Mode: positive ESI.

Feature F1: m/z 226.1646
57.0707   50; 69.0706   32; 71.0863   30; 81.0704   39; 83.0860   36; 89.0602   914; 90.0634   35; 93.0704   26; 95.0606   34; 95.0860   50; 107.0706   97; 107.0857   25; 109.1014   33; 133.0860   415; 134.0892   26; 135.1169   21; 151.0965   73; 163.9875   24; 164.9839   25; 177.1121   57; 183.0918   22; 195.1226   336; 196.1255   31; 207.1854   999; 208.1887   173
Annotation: Precursor loses CH5N to 195.1226. Fragment formulas: 195.1226 C8H19O5+, 133.0860 C6H13O3+, 89.0602 C4H9O2+. Ion C9H24NO5+, likely [M+NH4]+ of C9H20O5; structure open. Class: Organooxygen compounds. RT 939 s.
Possible structures for C9H20O5 [M+NH4]+ (probability): COCCOCCOCCOCCO 0.38 | something else 0.62

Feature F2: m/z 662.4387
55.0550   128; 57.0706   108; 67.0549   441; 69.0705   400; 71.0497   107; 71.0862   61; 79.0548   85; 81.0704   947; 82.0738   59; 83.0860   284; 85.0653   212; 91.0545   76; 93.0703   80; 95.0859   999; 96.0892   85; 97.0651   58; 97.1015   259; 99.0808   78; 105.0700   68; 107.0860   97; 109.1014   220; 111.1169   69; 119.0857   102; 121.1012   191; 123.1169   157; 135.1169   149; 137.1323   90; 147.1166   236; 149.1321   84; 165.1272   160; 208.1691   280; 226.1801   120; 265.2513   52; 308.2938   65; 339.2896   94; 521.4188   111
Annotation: Peaks explained: 95.0859 C7H11+, 81.0704 C6H9+, 69.0705 C5H9+, 67.0549 C5H7+. Ion C34H65NO9P+, likely [M+H]+ of C34H64NO9P; structure open. RT 947 s.

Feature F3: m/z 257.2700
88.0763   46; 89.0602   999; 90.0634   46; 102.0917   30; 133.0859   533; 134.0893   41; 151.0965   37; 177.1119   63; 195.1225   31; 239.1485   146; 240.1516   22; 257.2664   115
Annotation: Formula: undetermined. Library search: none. RT 936 s.

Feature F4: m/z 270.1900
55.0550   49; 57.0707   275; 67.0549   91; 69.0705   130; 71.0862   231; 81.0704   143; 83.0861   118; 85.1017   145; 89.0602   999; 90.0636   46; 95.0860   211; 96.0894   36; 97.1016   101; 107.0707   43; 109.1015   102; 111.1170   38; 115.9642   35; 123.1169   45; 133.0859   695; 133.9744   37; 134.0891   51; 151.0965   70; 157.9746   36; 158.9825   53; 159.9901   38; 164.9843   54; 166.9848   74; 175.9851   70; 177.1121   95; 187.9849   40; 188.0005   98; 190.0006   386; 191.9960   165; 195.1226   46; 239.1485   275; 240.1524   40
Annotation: Precursor loses CH5N to 239.1485. Fragments: 133.0859 C6H13O3+, 89.0602 C4H9O2+. Tentatively 2,5,8,11,14-Pentaoxahexadecan-16-ol, COCCOCCOCCOCCOCCO or a related isomer (C11H24O6, [M+NH4]+). Class: Organooxygen compounds. RT 938 s.
Possible structures for C11H24O6 [M+NH4]+ (probability): 2,5,8,11,14-Pentaoxahexadecan-16-ol, COCCOCCOCCOCCOCCO 0.39 | something else 0.61

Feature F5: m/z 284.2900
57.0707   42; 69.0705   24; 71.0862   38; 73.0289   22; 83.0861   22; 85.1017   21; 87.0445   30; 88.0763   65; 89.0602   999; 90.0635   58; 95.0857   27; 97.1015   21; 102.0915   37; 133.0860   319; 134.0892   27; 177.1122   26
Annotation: Formula: undetermined. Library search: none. RT 934 s.

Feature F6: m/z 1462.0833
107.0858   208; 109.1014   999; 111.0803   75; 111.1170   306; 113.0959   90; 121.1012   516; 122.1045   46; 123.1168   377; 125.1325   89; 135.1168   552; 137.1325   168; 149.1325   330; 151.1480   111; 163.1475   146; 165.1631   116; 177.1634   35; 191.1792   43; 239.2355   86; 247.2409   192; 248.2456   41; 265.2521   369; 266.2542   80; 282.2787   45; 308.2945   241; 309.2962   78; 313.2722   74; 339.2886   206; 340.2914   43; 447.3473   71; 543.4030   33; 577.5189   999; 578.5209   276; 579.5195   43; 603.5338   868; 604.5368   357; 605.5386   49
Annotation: Low-mass fragments fit 149.1325 C11H17+, 135.1168 C10H15+, 123.1168 C9H15+, 121.1012 C9H13+, 109.1014 C8H13+. Formula: undetermined. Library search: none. RT 948 s.

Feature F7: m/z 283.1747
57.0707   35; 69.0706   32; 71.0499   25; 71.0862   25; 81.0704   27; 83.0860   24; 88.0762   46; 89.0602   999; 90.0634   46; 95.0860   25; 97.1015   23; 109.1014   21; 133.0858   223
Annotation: Fragment formulas: 133.0858 C6H13O3+, 89.0602 C4H9O2+. Likely Hexaethylene glycol, OCCOCCOCCOCCOCCOCCO or a close isomer (C12H26O7, [M+H]+). RT 941 s.
Possible structures for C12H26O7 [M+H]+ (probability): Hexaethylene glycol, OCCOCCOCCOCCOCCOCCO 0.43 | something else 0.57

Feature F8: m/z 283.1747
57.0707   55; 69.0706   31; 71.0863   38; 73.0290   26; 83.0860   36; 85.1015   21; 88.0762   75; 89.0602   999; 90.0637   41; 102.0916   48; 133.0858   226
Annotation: Fragment formulas: 133.0858 C6H13O3+, 89.0602 C4H9O2+, 57.0707 C4H9+. [M+H]+ of C12H26O7, probably Hexaethylene glycol, OCCOCCOCCOCCOCCOCCO. RT 935 s.
Possible structures for C12H26O7 [M+H]+ (probability): Hexaethylene glycol, OCCOCCOCCOCCOCCOCCO 0.83 | something else 0.17

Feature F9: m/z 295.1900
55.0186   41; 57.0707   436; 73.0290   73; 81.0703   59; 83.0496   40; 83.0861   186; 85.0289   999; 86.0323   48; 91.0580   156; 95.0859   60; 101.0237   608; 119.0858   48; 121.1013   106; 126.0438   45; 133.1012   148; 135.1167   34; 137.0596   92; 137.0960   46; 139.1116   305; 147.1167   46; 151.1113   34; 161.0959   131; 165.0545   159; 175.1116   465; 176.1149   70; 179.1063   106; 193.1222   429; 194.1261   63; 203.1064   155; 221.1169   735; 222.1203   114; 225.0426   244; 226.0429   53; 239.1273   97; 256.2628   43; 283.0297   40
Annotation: Fragment formulas: 175.1116 C12H15O+, 101.0237 C4H5O3+, 85.0289 C4H5O2+, 57.0707 C4H9+. Ion C17H27O4+, likely [M+H]+ of C17H26O4; structure open. RT 944 s.

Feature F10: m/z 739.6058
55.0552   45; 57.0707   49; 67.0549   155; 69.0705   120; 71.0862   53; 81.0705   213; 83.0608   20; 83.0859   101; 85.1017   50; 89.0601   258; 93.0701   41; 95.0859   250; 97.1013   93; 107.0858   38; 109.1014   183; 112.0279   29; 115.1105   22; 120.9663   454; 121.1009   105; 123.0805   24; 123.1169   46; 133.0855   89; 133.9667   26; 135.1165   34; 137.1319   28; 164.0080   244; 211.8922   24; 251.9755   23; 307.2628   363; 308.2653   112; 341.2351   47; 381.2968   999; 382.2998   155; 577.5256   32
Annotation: Assigned ions: 307.2628 C18H36NaO2+, 95.0859 C7H11+. The ion is C42H84NaO8+. RT 933 s.

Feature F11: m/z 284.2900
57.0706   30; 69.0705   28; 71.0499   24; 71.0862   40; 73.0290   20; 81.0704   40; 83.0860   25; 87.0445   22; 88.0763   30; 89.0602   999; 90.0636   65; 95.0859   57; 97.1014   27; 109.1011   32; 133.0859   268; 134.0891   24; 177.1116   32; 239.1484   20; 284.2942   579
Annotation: Formula: undetermined. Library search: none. RT 946 s.

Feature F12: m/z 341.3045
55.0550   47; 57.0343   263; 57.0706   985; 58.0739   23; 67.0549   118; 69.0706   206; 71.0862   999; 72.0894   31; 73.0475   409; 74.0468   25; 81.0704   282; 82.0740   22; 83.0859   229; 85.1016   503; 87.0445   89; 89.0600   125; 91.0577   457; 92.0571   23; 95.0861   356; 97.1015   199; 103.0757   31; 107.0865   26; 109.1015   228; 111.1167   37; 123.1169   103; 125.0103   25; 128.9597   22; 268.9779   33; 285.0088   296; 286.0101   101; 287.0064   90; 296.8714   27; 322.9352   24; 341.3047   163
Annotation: Fragment formulas: 85.1016 C6H13+, 71.0862 C5H11+, 57.0706 C4H9+. Tentatively the lipid MG 18:0 (C21H42O4, [M+H-H2O]+). RT 940 s.

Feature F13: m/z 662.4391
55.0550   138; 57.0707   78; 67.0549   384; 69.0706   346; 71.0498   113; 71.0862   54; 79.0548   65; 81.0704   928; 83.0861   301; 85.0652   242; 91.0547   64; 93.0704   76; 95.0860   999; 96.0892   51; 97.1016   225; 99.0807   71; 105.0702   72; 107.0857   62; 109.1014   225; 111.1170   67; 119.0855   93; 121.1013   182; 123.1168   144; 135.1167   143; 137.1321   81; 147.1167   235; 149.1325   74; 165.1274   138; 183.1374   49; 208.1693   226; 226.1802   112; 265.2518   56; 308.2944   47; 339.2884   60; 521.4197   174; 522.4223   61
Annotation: Peaks explained: 95.0860 C7H11+, 85.0652 C5H9O+, 83.0861 C6H11+, 81.0704 C6H9+, 69.0706 C5H9+, 67.0549 C5H7+. Ion C34H65NO9P+, likely [M+H]+ of C34H64NO9P; structure open. RT 942 s.

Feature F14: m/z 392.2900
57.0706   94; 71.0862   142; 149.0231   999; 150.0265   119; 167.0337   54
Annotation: Low-mass fragments fit 71.0862 C5H11+, 57.0706 C4H9+. Formula: undetermined. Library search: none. RT 950 s.

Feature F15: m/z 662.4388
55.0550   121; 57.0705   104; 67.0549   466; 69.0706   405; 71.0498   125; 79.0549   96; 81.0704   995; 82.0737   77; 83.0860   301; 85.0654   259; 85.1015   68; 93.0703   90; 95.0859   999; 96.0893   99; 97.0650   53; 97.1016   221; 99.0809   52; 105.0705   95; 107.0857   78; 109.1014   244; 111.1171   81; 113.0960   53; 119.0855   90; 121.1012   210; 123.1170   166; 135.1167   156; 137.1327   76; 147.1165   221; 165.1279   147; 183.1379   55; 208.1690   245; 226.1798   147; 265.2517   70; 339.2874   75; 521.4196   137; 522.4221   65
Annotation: Peaks explained: 95.0859 C7H11+, 81.0704 C6H9+. Ion formula probably C34H65NO9P+. RT 935 s.

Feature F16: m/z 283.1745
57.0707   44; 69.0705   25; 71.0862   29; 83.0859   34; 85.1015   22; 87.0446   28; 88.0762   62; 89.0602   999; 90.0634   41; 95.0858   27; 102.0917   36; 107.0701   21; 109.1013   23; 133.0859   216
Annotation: Fragment formulas: 133.0859 C6H13O3+, 89.0602 C4H9O2+, 57.0707 C4H9+. [M+H]+ of C12H26O7, probably Hexaethylene glycol, OCCOCCOCCOCCOCCOCCO. Class: Organooxygen compounds. RT 929 s.
Possible structures for C12H26O7 [M+H]+ (probability): Hexaethylene glycol, OCCOCCOCCOCCOCCOCCO 0.83 | something else 0.17

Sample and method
Source: Theonella swinhoei
Acquired on: Q Exactive
Preparation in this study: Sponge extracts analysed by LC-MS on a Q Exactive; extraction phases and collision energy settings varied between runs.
Study: Theonella swinhoei (white chemotype)
